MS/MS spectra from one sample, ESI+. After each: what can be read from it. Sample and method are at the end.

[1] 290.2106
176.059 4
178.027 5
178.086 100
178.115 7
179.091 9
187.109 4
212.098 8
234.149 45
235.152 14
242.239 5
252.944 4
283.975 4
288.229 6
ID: Formula candidates: C18H28NO2+ (33% of fragment height). Retention time: 367 s.

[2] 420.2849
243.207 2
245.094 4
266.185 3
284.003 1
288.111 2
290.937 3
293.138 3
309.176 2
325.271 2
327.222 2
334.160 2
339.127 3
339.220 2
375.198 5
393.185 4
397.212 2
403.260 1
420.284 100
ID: Losses from the precursor: NH3 to 403.260. Retention time: 435 s.

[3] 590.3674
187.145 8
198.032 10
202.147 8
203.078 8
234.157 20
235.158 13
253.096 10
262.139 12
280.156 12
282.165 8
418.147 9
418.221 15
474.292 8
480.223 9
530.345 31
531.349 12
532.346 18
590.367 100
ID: Losses from the precursor: C2H4O2 to 530.345. Retention time: 498 s.

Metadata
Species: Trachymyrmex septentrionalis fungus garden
Instrument: maXis
Run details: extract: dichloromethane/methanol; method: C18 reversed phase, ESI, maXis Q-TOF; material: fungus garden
Project: NSF T septentrionalis Fungus Gardens Extracts 01
Accession: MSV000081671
